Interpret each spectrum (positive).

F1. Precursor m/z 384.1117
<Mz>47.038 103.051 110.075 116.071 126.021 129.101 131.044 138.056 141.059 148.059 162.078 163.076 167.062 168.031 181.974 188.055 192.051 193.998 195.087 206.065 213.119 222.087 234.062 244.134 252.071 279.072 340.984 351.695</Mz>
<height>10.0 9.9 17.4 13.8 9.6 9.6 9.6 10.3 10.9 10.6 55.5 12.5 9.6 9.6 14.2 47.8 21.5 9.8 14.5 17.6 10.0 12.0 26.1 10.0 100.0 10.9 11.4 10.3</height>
<annotation>"" "" "" "" "" "" "" "" "" "C5H10NO4+" "" "" "" "" "" "C7H10NO5+" "C7H6N5O2+" "" "C8H11N4O2+" "C7H12NO6+" "" "C10H12N3O3+" "C9H8N5O3+" "" "" "C11H11N4O5+" "" ""</annotation>
Identity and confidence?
Tentatively S-N6-succinyladenosine, O=C(O)CC(Nc1ncnc2c1ncn2C1OC(CO)C(O)C1O)C(=O)O or a related isomer (C14H17N5O8, [M+H]+). This scan alone may not settle the call. It comes off at 0.8 min.
Candidates for C14H17N5O8 [M+H]+, with the chance of each: 47% S-N6-succinyladenosine, O=C(O)CC(Nc1ncnc2c1ncn2C1OC(CO)C(O)C1O)C(=O)O; 53% none of these

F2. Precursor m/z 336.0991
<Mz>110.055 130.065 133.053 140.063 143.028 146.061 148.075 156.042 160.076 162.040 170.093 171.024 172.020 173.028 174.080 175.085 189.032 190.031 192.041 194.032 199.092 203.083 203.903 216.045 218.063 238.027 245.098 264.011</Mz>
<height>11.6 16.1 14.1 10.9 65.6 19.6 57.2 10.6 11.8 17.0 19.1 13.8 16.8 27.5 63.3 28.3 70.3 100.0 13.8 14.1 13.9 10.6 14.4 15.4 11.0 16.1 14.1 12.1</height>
<annotation>"" "C9H8N+" "C8H7NO+•" "" "" "" "C9H10NO+" "C7H8O4+•" "" "" "" "" "C10H6NS+" "C10H7NS+•" "" "" "" "C10H8NOS+" "C10H8O4+•" "C8H6N2O4+•" "" "" "" "C9H12O4S+•" "C12H12NOS+" "C9H8N3O3S+ (C6H10O lost)" "C13H15N3S+•" ""</annotation>
Which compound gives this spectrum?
Ion formula probably C15H18N3O4S+. This scan alone may not settle the call. It comes off at 1.9 min.
Candidates for C15H17N3O4S [M+H]+, with the chance of each: 11% O=C(O)CNC(=O)C1CSC(Cc2c[nH]c3ccc(O)cc23)N1 (in silico); 89% none of these

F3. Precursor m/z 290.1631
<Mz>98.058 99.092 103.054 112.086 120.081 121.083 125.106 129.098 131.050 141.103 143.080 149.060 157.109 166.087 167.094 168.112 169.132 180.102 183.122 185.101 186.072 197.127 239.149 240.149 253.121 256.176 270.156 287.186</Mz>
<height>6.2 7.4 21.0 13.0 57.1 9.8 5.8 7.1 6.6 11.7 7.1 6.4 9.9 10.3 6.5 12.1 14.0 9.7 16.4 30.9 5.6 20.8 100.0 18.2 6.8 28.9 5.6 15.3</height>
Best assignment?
Losses from the precursor: H2S to 256.176. Low-mass fragments fit 120.081 C8H10N+, 112.086 C5H10N3+, 103.054 C8H7+, 99.092 C5H11N2+. It comes off at 2.4 min.

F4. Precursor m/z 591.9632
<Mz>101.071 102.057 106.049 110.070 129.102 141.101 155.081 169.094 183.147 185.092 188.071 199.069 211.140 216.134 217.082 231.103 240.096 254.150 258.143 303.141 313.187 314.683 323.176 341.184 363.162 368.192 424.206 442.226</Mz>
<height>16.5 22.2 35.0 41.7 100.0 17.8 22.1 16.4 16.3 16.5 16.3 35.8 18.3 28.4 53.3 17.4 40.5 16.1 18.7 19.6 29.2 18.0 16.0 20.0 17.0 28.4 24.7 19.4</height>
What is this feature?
Low-mass fragments fit 106.049 C3H8NO3+, 101.071 C4H9N2O+. It comes off at 2.8 min.

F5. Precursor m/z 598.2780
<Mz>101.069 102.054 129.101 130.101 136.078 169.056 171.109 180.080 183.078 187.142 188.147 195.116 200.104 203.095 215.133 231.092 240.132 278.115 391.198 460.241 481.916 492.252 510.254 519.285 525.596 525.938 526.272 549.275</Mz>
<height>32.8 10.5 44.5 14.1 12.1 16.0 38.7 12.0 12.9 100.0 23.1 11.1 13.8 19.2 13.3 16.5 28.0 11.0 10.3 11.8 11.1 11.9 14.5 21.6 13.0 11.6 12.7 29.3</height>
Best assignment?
Low-mass fragments fit 102.054 C4H8NO2+. It comes off at 2.9 min.

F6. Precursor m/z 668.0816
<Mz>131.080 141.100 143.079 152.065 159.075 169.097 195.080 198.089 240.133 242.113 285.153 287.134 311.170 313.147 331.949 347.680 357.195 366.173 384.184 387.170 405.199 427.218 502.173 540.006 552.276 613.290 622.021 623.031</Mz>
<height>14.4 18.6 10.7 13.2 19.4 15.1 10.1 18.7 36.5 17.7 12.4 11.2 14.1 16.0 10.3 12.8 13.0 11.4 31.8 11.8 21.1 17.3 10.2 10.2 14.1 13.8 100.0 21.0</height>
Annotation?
Low-mass fragments fit 159.075 C6H11N2O3+, 131.080 C5H11N2O2+. It comes off at 2.6 min.

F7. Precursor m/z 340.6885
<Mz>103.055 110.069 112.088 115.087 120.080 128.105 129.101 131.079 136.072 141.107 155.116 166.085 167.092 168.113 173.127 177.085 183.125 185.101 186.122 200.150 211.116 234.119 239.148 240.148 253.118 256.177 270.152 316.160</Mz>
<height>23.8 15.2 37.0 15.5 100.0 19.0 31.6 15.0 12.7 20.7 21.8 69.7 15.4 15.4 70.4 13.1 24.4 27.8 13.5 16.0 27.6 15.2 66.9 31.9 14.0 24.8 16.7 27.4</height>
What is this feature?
Low-mass fragments fit 120.080 C8H10N+, 115.087 C5H11N2O+, 103.055 C8H7+. It comes off at 2.8 min.

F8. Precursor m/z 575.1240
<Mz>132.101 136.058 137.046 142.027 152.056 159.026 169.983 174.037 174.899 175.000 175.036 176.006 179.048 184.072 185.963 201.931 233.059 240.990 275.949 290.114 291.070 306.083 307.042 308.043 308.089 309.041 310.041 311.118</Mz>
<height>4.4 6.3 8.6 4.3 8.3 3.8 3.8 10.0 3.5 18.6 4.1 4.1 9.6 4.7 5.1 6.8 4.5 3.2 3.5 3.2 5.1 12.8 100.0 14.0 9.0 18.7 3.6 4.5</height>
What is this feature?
Unknown. It comes off at 0.4 min.

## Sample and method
Source: Mus musculus
MS platform: maXis
Preparation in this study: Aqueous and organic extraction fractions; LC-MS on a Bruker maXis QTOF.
This injection: extract: aqueous
Study: Mouse dataset
Tags: Mouse
